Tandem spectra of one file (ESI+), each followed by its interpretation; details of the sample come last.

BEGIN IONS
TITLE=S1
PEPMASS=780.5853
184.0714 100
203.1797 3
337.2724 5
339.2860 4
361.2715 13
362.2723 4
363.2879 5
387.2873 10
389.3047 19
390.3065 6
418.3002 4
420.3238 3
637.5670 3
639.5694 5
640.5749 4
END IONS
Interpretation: Ion formula probably C45H83NO7P+. Retention time: 513 s.

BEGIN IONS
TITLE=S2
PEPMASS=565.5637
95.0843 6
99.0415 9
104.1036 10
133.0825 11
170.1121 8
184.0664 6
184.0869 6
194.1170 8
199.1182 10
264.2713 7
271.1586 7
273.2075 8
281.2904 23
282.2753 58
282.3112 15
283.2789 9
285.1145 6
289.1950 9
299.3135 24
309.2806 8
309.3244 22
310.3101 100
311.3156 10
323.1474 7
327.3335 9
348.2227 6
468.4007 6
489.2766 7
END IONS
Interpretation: Ion formula probably C36H73N2O2+. This spectrum alone may not be enough to confirm it. Much of the strong signal is not assigned to this ion. Retention time: 532 s.

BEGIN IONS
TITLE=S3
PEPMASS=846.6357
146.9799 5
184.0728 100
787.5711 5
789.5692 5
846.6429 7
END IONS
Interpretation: A weak lead: PC O-42:7, C50H88NO7P, [M+H]+. This scan alone may not settle the call. Retention time: 588 s.

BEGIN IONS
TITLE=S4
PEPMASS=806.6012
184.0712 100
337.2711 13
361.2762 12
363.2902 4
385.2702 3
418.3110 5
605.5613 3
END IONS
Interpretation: Ion formula probably C47H85NO7P+. This scan alone may not settle the call. Retention time: 484 s.

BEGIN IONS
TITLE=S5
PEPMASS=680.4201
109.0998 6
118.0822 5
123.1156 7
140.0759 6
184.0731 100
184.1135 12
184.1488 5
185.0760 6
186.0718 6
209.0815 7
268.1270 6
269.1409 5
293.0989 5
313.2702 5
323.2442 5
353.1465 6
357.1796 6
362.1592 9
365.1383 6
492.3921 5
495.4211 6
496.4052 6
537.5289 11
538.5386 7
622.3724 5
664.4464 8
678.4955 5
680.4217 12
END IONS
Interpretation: Low-mass fragments fit 123.1156 C9H15+, 109.0998 C8H13+. Retention time: 511 s.

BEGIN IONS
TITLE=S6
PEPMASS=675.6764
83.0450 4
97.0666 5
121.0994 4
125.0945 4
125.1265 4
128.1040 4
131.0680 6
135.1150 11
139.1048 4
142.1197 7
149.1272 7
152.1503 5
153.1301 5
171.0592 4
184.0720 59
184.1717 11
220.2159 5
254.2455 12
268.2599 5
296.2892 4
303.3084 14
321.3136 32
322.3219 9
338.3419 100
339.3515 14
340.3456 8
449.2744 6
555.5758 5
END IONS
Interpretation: Possibly a dimer of the ion at 338.3419. Low-mass fragments fit 149.1272 C6H17N2O2+, 135.1150 C10H15+. Retention time: 590 s.

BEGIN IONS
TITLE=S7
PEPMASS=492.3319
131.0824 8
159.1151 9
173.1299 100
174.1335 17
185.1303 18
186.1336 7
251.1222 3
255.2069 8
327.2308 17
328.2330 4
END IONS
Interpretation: Composition C28H46NO6+; not identified further. This scan alone may not settle the call. Much of the strong signal is not assigned to this ion. Retention time: 496 s.

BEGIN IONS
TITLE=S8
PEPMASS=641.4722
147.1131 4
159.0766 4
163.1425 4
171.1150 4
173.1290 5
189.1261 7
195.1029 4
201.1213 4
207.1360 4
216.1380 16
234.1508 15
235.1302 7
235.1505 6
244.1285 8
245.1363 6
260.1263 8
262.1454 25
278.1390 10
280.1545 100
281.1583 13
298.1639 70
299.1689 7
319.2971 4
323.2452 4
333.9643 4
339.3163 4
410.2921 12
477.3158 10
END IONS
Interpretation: Ion formula probably C35H65N2O8+. Retention time: 578 s.

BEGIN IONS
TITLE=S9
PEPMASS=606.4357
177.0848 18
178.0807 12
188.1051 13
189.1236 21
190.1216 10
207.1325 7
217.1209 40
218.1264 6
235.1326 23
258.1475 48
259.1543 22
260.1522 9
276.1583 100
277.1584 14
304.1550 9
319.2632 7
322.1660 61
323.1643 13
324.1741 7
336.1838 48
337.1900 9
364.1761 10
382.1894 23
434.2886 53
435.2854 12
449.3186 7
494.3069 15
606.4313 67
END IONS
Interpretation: Not annotated. Retention time: 592 s.

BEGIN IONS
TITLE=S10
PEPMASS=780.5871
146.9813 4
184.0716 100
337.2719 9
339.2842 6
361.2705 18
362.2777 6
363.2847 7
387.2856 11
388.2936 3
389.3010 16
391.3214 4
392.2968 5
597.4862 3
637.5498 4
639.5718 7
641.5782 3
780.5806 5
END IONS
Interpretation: Ion formula probably C45H83NO7P+. Retention time: 555 s.

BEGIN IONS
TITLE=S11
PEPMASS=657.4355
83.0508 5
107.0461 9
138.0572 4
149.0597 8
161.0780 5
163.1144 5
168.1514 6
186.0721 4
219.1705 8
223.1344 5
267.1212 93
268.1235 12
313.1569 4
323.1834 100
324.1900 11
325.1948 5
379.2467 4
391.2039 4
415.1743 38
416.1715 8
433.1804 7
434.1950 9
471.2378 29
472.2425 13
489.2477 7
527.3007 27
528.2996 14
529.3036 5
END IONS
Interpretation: [M+H]+ of C39H60O8; best candidate, uncertain: CC(C)(C)c1cc(CCC(=O)OCC(CO)(CO)COC(=O)CCc2cc(C(C)(C)C)c(O)c(C(C)(C)C)c2)cc(C(C)(C)C)c1O. Retention time: 509 s.
Chance of each structure for C39H60O8 [M+H]+: CC(C)(C)c1cc(CCC(=O)OCC(CO)(CO)COC(=O)CCc2cc(C(C)(C)C)c(O)c(C(C)(C)C)c2)cc(C(C)(C)C)c1O 62%; CC(C)(C)c1cc(CCC(=O)OCC(C)(COC(=O)CCc2cc(C(C)(C)C)c(O)c(C(C)(C)C)c2)C(O)O)cc(C(C)(C)C)c1O 7%; other 31%

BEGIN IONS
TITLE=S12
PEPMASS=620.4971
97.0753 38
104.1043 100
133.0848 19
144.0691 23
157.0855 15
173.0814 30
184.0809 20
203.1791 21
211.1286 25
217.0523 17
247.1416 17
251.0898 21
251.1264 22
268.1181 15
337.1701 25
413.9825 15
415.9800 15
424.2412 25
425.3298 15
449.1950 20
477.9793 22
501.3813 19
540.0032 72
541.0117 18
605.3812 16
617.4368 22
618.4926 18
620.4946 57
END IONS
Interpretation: Ion formula probably C34H71NO6P+. This scan alone may not settle the call. Much of the strong signal is not assigned to this ion. Retention time: 530 s.

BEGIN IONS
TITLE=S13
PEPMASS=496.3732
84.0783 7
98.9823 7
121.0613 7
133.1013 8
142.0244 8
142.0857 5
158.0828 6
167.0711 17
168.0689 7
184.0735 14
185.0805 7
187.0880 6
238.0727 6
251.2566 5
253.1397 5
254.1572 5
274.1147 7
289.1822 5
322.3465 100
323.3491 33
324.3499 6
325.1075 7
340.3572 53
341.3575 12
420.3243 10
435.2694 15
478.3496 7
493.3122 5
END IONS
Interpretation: Composition C25H55NO6P+; not identified further. This scan alone may not settle the call. Retention time: 499 s.

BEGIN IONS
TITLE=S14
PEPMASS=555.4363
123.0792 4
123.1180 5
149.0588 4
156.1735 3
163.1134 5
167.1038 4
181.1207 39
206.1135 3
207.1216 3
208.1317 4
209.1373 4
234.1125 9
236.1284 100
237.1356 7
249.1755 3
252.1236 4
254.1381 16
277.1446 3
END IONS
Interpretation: Ranked ion formulas (unconfirmed): C31H59N2O6+, score 0.28. Retention time: 575 s.

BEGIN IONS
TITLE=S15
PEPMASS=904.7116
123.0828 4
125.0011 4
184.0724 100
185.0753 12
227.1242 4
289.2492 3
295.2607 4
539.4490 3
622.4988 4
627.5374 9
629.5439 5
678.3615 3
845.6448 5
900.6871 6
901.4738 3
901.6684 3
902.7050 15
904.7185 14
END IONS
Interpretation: C54H99NO7P+; most likely C54H98NO7P as [M+H]+. No structure assigned. Retention time: 592 s.

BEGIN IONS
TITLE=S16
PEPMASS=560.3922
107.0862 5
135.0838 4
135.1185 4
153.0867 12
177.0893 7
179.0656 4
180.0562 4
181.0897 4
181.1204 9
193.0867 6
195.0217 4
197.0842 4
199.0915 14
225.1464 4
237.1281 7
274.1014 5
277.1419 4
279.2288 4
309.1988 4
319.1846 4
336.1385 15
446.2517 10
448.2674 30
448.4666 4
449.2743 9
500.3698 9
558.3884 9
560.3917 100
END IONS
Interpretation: Ion formula probably C33H54NO6+. Retention time: 575 s.

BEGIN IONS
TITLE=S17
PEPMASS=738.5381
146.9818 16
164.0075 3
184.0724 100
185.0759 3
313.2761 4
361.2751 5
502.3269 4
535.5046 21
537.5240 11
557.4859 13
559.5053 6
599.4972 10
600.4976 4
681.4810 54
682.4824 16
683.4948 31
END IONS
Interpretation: C42H77NO7P+; most likely C42H76NO7P as [M+H]+. No structure assigned. Retention time: 542 s.

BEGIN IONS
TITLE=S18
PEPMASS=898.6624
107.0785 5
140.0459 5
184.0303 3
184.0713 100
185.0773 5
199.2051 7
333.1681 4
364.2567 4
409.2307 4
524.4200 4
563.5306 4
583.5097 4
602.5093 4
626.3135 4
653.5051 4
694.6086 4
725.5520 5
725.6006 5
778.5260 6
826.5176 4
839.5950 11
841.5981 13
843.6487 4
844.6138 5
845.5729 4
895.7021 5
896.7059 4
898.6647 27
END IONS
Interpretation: A weak lead: PC O-46:9, C54H92NO7P, [M+H]+. This scan alone may not settle the call. Retention time: 566 s.

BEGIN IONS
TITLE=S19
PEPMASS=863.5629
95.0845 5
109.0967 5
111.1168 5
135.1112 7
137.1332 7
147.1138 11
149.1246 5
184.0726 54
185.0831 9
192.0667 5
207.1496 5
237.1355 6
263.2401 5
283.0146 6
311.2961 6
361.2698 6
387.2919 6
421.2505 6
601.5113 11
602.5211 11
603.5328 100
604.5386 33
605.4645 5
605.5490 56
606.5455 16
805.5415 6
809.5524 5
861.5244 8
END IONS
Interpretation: Low-mass fragments fit 135.1112 C5H15N2O2+, 111.1168 C8H15+, 95.0845 C7H11+. Retention time: 515 s.

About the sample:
Organism: Homo sapiens
Acquired on: maXis
This injection: method: Bruker maXis Impact II, C18 reversed-phase LC-MS/MS; clinical group: cystic fibrosis; extract: ethyl acetate and methanol; material: sputum
Project: Longitudinal CF Sputum Samples
Keywords: Cystic Fibrosis
